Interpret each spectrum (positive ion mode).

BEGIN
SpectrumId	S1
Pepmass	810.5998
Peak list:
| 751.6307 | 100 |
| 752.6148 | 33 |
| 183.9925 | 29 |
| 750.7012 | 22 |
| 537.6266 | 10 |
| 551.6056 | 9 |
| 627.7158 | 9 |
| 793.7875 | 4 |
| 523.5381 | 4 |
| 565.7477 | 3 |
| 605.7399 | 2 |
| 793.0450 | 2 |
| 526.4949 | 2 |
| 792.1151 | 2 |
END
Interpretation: Ion formula probably C46H85NO8P+. Retention time: 76.5 min.

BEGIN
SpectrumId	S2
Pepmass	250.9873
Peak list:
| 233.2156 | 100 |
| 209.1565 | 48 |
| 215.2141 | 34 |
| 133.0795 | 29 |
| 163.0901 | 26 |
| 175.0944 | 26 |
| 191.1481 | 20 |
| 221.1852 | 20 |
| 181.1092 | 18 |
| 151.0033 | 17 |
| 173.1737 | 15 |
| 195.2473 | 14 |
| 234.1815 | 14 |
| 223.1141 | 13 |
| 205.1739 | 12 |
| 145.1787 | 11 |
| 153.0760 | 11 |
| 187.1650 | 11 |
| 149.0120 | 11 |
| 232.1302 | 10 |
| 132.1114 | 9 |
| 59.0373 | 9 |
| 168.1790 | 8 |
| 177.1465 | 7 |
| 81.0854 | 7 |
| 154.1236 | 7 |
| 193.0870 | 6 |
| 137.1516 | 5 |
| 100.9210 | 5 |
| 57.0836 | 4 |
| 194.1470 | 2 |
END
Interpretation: Likely inorganic or metal-containing ion. This scan alone may not settle the call. Retention time: 76.6 min.

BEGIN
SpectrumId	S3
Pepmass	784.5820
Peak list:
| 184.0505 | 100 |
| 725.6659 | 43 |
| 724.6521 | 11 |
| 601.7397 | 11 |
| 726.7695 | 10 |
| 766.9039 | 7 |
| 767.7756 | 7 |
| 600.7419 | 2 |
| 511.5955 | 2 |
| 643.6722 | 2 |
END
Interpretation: Ion formula probably C44H83NO8P+. This scan alone may not settle the call. Retention time: 76.7 min.

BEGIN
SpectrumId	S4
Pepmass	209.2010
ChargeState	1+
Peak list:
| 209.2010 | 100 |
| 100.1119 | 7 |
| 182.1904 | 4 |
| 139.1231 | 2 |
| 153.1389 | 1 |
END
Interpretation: Ion C13H25N2+, likely [M+H]+ of C13H24N2; structure open. Retention time: 76.7 min.
Annotated peaks: 100.1119 C6H14N+ (loss of C7H11N); 139.1231 C8H15N2+ (loss of C5H10); 153.1389 C9H17N2+ (loss of C4H8); 182.1904 C12H24N+ (loss of HCN); 209.2010 precursor

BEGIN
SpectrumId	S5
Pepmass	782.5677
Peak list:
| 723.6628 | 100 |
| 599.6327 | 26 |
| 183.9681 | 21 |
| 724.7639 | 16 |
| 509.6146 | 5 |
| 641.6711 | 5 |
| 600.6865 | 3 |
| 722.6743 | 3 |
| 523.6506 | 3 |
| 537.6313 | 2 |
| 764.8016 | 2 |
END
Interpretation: Ion formula probably C44H81NO8P+. Some main peaks are unassigned, so the spectrum may be mixed. Retention time: 76.8 min.

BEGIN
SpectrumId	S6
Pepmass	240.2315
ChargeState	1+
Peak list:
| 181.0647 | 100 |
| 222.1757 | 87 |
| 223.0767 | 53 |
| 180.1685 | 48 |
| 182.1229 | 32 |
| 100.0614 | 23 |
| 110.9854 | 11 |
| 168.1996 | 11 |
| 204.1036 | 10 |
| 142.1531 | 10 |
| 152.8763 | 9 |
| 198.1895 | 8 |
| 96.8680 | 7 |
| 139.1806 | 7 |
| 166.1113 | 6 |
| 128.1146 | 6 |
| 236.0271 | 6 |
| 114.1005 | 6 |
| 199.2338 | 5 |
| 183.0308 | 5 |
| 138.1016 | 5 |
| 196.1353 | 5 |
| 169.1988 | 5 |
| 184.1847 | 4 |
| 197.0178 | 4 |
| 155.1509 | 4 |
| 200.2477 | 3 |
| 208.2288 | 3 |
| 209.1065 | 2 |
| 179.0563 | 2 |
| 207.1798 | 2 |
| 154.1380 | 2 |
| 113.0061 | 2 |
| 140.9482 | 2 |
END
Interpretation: Ion formula probably C15H30NO+. Some main peaks are unassigned, so the spectrum may be mixed. Retention time: 76.8 min.

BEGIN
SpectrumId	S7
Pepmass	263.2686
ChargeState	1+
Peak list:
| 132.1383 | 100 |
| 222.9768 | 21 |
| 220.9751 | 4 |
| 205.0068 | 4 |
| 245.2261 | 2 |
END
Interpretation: Ion formula probably C14H35N2O2+. Retention time: 76.9 min.
Annotated peaks: 132.1383 C7H18NO+ (loss of C7H17NO)

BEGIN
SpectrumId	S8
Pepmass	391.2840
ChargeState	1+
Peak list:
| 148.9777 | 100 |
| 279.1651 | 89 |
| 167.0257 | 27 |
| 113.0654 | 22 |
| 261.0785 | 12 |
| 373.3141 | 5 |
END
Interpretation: Ion formula probably C24H39O4+. This scan alone may not settle the call. Some main peaks are unassigned, so the spectrum may be mixed. Retention time: 77.0 min.

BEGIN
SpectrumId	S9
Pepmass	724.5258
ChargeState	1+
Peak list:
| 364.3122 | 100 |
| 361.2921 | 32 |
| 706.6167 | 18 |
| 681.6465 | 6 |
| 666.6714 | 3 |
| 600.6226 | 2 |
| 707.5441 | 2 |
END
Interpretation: Composition C41H75NO7P+; not identified further. This scan alone may not settle the call. Retention time: 77.1 min.

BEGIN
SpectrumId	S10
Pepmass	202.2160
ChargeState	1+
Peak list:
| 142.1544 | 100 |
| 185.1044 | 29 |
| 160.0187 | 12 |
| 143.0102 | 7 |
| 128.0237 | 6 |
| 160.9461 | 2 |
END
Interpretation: Ion formula probably C12H28NO+. Some main peaks are unassigned, so the spectrum may be mixed. Retention time: 77.2 min.

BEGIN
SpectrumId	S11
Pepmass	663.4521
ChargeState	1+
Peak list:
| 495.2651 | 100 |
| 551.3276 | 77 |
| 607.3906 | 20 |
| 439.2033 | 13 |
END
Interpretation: [M+H]+ of C42H63O4P, probably Tris(2,4-di-tert-butylphenyl)phosphate, CC(C)(C)c1ccc(OP(=O)(Oc2ccc(C(C)(C)C)cc2C(C)(C)C)Oc2ccc(C(C)(C)C)cc2C(C)(C)C)c(C(C)(C)C)c1. Retention time: 77.2 min.
Annotated peaks: 439.2033 C26H32O4P+; 495.2651 C30H40O4P+ (loss of C12H24); 551.3276 C34H48O4P+ (loss of C8H16); 607.3906 C38H56O4P+ (loss of C4H8)
Candidates for C42H63O4P [M+H]+, with the chance of each: Tris(2,4-di-tert-butylphenyl)phosphate, CC(C)(C)c1ccc(OP(=O)(Oc2ccc(C(C)(C)C)cc2C(C)(C)C)Oc2ccc(C(C)(C)C)cc2C(C)(C)C)c(C(C)(C)C)c1: 80%; tris(3,5-ditert-butylphenyl) phosphate, CC(C)(C)c1cc(OP(=O)(Oc2cc(C(C)(C)C)cc(C(C)(C)C)c2)Oc2cc(C(C)(C)C)cc(C(C)(C)C)c2)cc(C(C)(C)C)c1: 4%; other: 16%

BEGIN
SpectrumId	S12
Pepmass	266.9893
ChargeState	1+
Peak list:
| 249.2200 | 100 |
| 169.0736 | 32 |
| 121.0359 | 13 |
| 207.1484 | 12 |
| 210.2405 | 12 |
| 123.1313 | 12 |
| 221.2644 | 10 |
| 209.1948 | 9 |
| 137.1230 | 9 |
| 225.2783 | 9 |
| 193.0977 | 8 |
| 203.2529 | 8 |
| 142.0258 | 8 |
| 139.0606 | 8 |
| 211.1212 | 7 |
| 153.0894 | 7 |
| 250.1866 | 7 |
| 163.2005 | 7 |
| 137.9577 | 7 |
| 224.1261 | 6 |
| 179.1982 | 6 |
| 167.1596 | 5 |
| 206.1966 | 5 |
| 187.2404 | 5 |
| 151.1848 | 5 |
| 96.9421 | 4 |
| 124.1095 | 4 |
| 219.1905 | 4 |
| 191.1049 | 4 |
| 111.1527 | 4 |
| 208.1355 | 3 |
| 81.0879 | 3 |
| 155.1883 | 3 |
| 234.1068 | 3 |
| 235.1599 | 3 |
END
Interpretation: Likely inorganic or metal-containing ion. This scan alone may not settle the call. Retention time: 77.3 min.

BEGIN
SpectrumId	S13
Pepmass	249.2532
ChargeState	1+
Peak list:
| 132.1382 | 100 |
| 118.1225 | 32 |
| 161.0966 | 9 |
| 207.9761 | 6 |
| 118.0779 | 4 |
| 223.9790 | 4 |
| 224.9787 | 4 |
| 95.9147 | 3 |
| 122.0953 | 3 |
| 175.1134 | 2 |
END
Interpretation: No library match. No confident formula. Small ions: 132.1382 C7H18NO+, 118.1225 C6H16NO+. Retention time: 77.5 min.

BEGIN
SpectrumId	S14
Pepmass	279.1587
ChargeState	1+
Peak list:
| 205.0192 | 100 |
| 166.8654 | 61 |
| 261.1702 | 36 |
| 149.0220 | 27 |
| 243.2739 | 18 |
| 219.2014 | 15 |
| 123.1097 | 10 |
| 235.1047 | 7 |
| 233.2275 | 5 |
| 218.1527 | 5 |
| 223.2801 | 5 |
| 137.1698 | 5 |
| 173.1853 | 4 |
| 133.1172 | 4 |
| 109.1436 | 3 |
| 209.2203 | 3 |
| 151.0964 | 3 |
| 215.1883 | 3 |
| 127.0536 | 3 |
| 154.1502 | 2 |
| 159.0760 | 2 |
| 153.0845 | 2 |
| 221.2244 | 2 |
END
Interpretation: Ion formula probably C16H23O4+. This scan alone may not settle the call. Some main peaks are unassigned, so the spectrum may be mixed. Retention time: 77.5 min.

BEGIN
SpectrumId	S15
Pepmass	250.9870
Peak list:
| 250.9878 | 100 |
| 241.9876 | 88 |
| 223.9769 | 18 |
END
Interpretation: Likely inorganic or metal-containing ion. Retention time: 77.6 min.

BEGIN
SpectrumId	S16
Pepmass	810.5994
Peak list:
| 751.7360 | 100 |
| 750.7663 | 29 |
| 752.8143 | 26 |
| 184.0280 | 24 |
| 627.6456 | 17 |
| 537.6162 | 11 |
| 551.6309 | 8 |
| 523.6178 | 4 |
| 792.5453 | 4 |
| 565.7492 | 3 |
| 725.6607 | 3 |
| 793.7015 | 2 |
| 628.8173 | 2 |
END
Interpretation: Ion formula probably C46H85NO8P+. Some main peaks are unassigned, so the spectrum may be mixed. Retention time: 77.7 min.

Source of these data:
Organism or sample type: Papio anubis
MS platform: LTQ Orbitrap Velos (Thermo Scientific)
Material: fetal cardiac tissue
Study: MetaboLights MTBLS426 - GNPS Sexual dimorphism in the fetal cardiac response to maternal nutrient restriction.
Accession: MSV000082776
